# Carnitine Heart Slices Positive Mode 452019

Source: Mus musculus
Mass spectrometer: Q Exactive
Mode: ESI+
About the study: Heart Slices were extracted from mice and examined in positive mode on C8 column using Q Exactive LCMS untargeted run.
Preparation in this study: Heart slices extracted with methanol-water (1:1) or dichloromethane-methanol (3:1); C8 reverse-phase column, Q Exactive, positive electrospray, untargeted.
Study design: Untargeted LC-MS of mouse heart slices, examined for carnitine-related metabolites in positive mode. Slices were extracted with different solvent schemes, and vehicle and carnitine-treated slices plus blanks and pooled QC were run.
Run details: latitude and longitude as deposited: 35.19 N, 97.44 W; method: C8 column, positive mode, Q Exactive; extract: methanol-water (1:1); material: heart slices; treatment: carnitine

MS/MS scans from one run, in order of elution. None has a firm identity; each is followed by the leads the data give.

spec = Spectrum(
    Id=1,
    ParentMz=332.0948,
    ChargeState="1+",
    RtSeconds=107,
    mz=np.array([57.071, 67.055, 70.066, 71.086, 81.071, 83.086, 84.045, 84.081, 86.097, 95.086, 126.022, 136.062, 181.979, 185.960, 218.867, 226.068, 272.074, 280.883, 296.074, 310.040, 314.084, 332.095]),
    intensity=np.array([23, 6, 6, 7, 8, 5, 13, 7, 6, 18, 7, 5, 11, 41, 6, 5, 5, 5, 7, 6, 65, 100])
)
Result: Tentative composition C11H19NNaO9+. A better scan would help confirm this.

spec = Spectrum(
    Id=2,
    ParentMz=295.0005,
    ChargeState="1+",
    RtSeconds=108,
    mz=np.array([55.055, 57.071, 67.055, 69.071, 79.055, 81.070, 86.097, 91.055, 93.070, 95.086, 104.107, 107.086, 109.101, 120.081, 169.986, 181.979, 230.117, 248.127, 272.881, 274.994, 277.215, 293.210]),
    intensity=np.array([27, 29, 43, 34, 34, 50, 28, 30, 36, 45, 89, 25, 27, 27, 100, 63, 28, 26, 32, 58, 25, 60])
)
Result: By mass alone: 93.070 C7H9+, 91.055 C7H7+, 86.097 C5H12N+, 81.070 C6H9+, 79.055 C6H7+, 69.071 C5H9+, 67.055 C5H7+, 57.071 C4H9+, 55.055 C4H7+. Commonly read as 91.055 (benzyl or tropylium), 86.097 (leucine or isoleucine immonium), though other structures fit.

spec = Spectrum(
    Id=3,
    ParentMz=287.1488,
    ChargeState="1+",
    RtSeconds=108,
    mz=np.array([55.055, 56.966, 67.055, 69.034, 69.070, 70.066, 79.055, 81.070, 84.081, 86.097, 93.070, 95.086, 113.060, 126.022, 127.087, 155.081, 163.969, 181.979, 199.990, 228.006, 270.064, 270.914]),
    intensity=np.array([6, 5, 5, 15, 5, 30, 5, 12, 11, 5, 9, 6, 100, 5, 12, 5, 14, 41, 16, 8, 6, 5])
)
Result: By mass alone: 127.087 C6H11N2O+, 113.060 C6H9O2+, 95.086 C7H11+, 93.070 C7H9+, 86.097 C5H12N+, 84.081 C5H10N+, 81.070 C6H9+, 79.055 C6H7+, 70.066 C4H8N+, 69.034 C4H5O+, 67.055 C5H7+, 55.055 C4H7+. Commonly read as 70.066 (proline immonium), though other structures fit.
